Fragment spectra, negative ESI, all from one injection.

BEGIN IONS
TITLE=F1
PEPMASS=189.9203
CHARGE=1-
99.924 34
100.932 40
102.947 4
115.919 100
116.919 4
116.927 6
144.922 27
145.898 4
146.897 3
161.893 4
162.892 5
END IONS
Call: Reads as inorganic or metal-containing ion. Estimated probability 0.80. Elutes at 9.9 min. Collision energy 21.5.

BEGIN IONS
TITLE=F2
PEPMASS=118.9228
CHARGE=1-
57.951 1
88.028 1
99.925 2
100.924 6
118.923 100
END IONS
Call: Reads as inorganic or metal-containing ion. Estimated probability 0.65. Elutes at 9.9 min. Collision energy 21.5.

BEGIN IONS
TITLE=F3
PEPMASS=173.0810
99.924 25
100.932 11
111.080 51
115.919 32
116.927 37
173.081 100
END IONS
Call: Reads as inorganic or metal-containing ion. Estimated probability 0.80. Elutes at 9.8 min. Collision energy 21.5.

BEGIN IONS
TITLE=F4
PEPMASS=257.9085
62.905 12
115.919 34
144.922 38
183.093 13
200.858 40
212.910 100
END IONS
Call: Reads as inorganic or metal-containing ion. Estimated probability 0.80. Elutes at 9.9 min. Collision energy 21.5.

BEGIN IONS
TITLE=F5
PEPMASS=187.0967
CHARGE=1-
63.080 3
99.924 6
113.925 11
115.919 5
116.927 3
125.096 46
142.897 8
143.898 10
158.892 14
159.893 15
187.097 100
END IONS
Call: Reads as inorganic or metal-containing ion. A better scan would help confirm this. Estimated probability 0.78. Elutes at 9.9 min. Collision energy 21.5.

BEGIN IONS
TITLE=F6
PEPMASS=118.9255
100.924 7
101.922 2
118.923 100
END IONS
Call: Reads as inorganic or metal-containing ion. A better scan would help confirm this. Estimated probability 0.78. The spectrum may be mixed. Elutes at 9.8 min. Collision energy 21.5.

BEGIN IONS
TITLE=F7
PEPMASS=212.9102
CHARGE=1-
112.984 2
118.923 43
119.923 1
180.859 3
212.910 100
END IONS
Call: Reads as inorganic or metal-containing ion. Estimated probability 0.80. Elutes at 9.9 min. Collision energy 21.5.

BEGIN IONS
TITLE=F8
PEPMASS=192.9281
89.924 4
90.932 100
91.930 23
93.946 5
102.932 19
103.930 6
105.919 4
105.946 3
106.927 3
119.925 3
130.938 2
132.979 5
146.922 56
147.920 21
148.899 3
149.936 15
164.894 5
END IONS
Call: Reads as inorganic or metal-containing ion. Estimated probability 0.80. Elutes at 9.9 min. Collision energy 21.5.

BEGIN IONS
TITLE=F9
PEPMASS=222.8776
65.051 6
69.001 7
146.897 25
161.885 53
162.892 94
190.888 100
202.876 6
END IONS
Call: Reads as inorganic or metal-containing ion. Estimated probability 0.80. Elutes at 9.9 min. Collision energy 21.5.

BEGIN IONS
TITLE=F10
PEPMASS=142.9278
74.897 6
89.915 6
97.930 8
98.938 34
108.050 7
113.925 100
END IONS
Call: Reads as inorganic or metal-containing ion. A better scan would help confirm this. Estimated probability 0.78. Elutes at 9.9 min. Collision energy 21.5.

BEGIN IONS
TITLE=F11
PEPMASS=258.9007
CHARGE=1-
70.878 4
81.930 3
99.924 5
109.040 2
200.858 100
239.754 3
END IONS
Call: Reads as inorganic or metal-containing ion. A better scan would help confirm this. Estimated probability 0.78. Elutes at 9.8 min. Collision energy 21.5.

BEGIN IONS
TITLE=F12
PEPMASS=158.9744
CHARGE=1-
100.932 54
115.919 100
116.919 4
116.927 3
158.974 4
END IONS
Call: Reads as inorganic or metal-containing ion. Estimated probability 0.80. Elutes at 9.8 min. Collision energy 21.5.

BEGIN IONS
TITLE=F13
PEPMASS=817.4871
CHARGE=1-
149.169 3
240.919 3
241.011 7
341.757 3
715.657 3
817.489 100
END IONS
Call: Tentatively the lipid PI 33:3 (C42H75O13P, [M-H]-). Elutes at 9.8 min. Collision energy 21.5.

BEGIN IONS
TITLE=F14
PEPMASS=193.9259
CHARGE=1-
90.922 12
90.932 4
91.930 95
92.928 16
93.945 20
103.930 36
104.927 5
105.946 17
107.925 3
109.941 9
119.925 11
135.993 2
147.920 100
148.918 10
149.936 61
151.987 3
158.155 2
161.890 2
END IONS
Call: Reads as inorganic or metal-containing ion. Estimated probability 0.80. Elutes at 9.8 min. Collision energy 21.5.

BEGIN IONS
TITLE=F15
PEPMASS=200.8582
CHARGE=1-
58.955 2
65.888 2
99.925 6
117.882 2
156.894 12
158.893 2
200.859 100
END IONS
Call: Reads as inorganic or metal-containing ion. Estimated probability 0.80. Elutes at 9.9 min. Collision energy 21.5.

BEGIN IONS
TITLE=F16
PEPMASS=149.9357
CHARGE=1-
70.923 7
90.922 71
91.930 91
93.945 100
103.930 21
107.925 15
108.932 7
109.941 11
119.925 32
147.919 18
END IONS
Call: Reads as inorganic or metal-containing ion. Estimated probability 0.80. Elutes at 9.9 min. Collision energy 21.5.

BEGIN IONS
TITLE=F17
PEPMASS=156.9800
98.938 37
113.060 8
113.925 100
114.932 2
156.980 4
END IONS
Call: Reads as inorganic or metal-containing ion. Estimated probability 0.80. Elutes at 9.8 min. Collision energy 21.5.

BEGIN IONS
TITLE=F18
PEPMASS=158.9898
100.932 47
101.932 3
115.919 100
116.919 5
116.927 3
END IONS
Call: Reads as inorganic or metal-containing ion. Estimated probability 0.80. The spectrum may be mixed. Elutes at 9.8 min. Collision energy 21.5.

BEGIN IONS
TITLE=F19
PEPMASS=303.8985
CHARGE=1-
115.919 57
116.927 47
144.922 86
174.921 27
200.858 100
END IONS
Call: Reads as inorganic or metal-containing ion. Estimated probability 0.80. Elutes at 9.9 min. Collision energy 21.5.

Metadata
Source: Solanum lycopersicum
Mass spectrometer: Thermo Q Exactive Plus Orbitrap
Preparation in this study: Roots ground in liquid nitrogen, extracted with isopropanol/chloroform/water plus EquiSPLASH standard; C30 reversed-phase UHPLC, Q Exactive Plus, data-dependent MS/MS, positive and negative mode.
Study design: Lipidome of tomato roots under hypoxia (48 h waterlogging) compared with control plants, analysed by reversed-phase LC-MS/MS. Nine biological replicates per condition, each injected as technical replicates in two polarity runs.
This injection: method: C30 reversed phase, negative mode; treatment: hypoxia (48 h waterlogging); extract: isopropanol/chloroform/methanol lipid extraction; material: roots; strain: Moneymaker
Project: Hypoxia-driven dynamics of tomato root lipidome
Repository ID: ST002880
